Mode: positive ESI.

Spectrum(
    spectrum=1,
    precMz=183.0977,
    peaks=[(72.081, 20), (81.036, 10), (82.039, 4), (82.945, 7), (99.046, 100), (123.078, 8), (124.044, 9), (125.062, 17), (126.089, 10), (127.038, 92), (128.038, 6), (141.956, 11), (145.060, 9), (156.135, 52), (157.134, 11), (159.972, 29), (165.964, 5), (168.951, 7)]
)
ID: Unknown. RT = 9.4 min

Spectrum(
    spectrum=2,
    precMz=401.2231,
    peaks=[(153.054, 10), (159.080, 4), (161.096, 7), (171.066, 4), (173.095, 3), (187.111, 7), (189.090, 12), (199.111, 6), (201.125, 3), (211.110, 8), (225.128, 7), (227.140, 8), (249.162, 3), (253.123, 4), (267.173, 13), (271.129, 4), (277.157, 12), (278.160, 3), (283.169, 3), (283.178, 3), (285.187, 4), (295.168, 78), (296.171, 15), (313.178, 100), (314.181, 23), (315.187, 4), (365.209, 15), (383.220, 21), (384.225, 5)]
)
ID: Candidate ion formulas, none certain: C24H34O3P+ 0.15. RT = 9.1 min

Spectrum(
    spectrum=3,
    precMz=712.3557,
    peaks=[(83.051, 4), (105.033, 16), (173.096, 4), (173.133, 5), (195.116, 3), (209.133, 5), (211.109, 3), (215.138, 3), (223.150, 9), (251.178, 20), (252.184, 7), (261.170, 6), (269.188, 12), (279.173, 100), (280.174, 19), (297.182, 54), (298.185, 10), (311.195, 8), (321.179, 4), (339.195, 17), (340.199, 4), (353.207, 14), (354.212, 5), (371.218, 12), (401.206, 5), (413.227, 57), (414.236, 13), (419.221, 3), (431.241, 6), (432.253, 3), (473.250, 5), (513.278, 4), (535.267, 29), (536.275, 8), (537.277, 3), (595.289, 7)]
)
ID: Best ion formula, uncertain: C35H54NO14+. RT = 9.5 min.
Peaks: 105.033 C7H5O+ | 173.133 C13H17+ | 209.133 C16H17+ | 223.150 C17H19+ | 251.178 C19H23+ | 261.170 C13H25O5+ | 269.188 C19H25O+ | 279.173 C20H23O+ | 297.182 C20H25O2+ | 339.195 C22H27O3+ | 353.207 C23H29O3+ | 371.218 C23H31O4+ | 413.227 C25H33O5+ | 414.236 C17H36NO10+ | 431.241 C25H35O6+ | 473.250 C27H37O7+ | 535.267 C32H39O7+

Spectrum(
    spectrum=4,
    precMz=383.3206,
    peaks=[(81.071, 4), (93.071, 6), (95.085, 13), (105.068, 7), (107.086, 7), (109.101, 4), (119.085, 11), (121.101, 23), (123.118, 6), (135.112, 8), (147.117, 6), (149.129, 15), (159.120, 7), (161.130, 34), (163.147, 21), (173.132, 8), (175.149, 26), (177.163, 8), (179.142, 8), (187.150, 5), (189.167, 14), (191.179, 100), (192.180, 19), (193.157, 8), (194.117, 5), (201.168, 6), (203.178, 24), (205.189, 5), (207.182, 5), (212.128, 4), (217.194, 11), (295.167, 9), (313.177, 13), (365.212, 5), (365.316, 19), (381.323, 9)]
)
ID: Small ions: 123.118 C9H15+, 107.086 C8H11+, 93.071 C7H9+. RT = 9.8 min

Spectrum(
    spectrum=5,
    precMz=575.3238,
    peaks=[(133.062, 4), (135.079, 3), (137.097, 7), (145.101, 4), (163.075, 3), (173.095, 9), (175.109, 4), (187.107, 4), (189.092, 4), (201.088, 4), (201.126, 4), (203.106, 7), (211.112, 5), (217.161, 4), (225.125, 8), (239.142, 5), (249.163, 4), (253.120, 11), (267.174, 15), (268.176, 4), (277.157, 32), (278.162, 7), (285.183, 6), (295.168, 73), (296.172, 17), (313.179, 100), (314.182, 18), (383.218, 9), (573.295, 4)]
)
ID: Best ion formula, uncertain: C32H47O9+. RT = 9.0 min.
Peaks: 137.097 C9H13O+ | 145.101 C11H13+ | 173.095 C12H13O+ | 201.126 C14H17O+ | 203.106 C13H15O2+ | 211.112 C15H15O+ | 225.125 C16H17O+ | 239.142 C17H19O+ | 249.163 C19H21+ | 253.120 C17H17O2+ | 267.174 C19H23O+ | 277.157 C20H21O+ | 285.183 C19H25O2+ | 295.168 C20H23O2+ | 313.179 C20H25O3+ | 383.218 C24H31O4+

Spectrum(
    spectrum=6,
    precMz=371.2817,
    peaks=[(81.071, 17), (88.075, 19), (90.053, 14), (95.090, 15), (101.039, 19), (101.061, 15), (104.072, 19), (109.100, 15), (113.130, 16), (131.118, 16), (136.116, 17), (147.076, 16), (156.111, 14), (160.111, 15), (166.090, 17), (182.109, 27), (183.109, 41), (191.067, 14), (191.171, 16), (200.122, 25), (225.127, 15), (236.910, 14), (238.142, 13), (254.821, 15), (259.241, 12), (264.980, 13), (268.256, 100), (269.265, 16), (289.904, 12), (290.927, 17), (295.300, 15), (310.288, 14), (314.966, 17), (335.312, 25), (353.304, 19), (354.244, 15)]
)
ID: Small ions: 88.075 C4H10NO+, 81.071 C6H9+. RT = 9.4 min

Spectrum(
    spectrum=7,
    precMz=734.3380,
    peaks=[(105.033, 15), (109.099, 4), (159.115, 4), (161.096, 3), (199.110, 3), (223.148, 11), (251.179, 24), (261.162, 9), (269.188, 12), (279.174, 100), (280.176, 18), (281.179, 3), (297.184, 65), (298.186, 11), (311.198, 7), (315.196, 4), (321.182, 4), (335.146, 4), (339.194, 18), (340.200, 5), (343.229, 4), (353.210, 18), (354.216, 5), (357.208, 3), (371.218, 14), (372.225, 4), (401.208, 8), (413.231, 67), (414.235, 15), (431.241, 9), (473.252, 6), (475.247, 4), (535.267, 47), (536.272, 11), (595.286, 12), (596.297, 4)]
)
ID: Candidate ion formulas, none certain: C37H52NO14+ 0.11. RT = 9.6 min

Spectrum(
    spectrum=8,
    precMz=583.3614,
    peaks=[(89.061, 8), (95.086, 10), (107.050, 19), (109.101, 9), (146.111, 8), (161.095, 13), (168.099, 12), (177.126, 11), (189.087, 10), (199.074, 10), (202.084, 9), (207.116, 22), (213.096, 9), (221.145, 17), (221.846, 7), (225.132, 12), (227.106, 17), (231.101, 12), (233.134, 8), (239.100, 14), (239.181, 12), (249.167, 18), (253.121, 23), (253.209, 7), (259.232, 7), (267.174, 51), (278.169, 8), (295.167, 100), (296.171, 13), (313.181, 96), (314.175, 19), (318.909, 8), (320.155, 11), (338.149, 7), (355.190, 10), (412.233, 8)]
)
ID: Best ion formula, uncertain: C35H51O7+. RT = 8.9 min.
Peaks: 95.086 C7H11+ | 107.050 C7H7O+ | 109.101 C8H13+ | 161.095 C11H13O+ | 177.126 C12H17O+ | 199.074 C13H11O2+ | 207.116 C16H15+ | 213.096 C7H17O7+ | 225.132 C9H21O6+ | 227.106 C15H15O2+ | 231.101 C14H15O3+ | 233.134 C18H17+ | 239.181 C18H23+ | 249.167 C12H25O5+ | 253.121 C17H17O2+ | 267.174 C19H23O+ | 295.167 C20H23O2+ | 313.181 C20H25O3+ | 355.190 C22H27O4+

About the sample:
Source given for the study: eudicotyledons
Instrument: Maxis II q-TOF
Preparation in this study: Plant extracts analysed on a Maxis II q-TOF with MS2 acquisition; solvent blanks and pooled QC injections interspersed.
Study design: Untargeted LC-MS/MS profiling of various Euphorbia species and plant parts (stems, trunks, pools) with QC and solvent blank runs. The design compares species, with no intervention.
Material: stem
Title: Various plant parts
